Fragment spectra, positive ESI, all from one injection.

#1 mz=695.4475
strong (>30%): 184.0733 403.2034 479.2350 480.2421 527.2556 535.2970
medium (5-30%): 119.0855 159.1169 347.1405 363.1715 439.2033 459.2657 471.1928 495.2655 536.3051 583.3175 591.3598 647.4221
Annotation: By mass alone: 159.1169 C12H15+, 119.0855 C9H11+. Retention time: 3000 s.

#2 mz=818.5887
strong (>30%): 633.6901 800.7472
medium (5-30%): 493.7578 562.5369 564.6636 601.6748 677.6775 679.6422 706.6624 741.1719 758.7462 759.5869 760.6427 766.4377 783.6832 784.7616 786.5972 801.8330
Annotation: Ion formula probably C44H85NO10P+. Much of the strong signal is not assigned to this ion. Retention time: 3014 s.

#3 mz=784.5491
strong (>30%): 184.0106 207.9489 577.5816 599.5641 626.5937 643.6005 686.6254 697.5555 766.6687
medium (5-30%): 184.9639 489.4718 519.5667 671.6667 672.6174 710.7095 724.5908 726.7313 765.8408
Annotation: Composition C43H79NO9P+; not identified further. A better scan would help confirm this. Retention time: 3064 s.

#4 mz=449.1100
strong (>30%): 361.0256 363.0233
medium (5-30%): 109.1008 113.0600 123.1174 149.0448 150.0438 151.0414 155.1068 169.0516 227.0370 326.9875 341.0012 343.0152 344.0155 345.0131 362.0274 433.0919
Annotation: By mass alone: 123.1174 C9H15+, 109.1008 C8H13+. Retention time: 3084 s.

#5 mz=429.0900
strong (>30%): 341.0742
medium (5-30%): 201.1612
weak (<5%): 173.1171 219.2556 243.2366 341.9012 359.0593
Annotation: Likely siloxane background ion. A better scan would help confirm this. Retention time: 3108 s.

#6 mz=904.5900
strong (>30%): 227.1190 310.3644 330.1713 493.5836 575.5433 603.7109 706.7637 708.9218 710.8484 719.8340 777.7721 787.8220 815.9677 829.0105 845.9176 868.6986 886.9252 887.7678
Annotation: Ion formula probably C47H87NO13P+. Much of the strong signal is not assigned to this ion. Retention time: 3120 s.

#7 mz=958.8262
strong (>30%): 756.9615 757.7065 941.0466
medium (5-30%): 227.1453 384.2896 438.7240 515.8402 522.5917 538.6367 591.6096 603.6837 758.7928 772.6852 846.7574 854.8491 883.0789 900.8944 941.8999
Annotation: Ion formula probably C56H112NO10+. Another ion of the same compound would help confirm this. Retention time: 3255 s.

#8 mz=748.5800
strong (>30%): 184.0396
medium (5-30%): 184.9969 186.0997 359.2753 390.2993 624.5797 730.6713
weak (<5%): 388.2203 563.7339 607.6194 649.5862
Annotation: Tentatively the lipid PC 33:0 (C41H82NO8P, [M+H]+). A better scan would help confirm this. Retention time: 3270 s.
Peak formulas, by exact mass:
  184.0396 = C11H6NO2+
  359.2753 = C27H35+
  390.2993 = C24H40NO3+

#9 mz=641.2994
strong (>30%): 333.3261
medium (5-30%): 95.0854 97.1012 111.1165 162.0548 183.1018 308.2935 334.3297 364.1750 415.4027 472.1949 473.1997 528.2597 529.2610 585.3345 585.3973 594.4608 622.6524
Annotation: By mass alone: 111.1165 C8H15+, 97.1012 C7H13+, 95.0854 C7H11+. Retention time: 3289 s.

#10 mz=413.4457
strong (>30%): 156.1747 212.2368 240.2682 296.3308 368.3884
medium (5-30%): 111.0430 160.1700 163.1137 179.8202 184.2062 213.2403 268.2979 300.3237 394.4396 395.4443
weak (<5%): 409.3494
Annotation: Tentative formulas, best first: C26H57N2O+ (67% of fragment height). Top candidate: [M+H]+ of C26H56N2O. If C26H57N2O+: fragment formulas: 368.3884 C24H50NO+, 296.3308 C20H42N+, 268.2979 C18H38N+, 240.2682 C16H34N+, 212.2368 C14H30N+, 184.2062 C12H26N+, 160.1700 C9H22NO+, 156.1747 C10H22N+. Precursor loses C2H7N to 368.3884. Retention time: 3296 s.

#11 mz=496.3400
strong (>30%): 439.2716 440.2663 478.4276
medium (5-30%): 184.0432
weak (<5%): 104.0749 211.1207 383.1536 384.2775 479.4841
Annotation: Composition C24H51NO7P+; not identified further. A better scan would help confirm this. Much of the strong signal is not assigned to this ion. Retention time: 3372 s.

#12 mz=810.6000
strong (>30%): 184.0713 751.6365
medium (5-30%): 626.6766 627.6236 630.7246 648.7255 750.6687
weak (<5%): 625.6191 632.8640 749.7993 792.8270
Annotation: Ion formula probably C46H85NO8P+. A better scan would help confirm this. Retention time: 3438 s.

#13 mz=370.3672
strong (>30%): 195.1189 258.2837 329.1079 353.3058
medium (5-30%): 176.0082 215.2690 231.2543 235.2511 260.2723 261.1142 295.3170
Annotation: Ion formula probably C23H48NO2+. Retention time: 3455 s.

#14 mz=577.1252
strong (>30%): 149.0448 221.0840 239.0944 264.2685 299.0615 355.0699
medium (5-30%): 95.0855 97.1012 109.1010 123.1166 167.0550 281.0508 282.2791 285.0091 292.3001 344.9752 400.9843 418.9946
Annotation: By mass alone: 123.1166 C9H15+, 109.1010 C8H13+, 97.1012 C7H13+, 95.0855 C7H11+. Retention time: 3559 s.

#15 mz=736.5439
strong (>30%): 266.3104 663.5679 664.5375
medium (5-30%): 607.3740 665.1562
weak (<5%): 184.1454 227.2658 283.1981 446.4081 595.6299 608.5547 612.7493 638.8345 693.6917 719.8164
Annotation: Ion formula probably C51H71NNaO+. A better scan would help confirm this. Retention time: 3584 s.

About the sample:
Species: Homo sapiens
Acquired on: LTQ Orbitrap Velos
Treatment: mock infection
Material: primary human airway epithelial cells
Time: 36 h
Method: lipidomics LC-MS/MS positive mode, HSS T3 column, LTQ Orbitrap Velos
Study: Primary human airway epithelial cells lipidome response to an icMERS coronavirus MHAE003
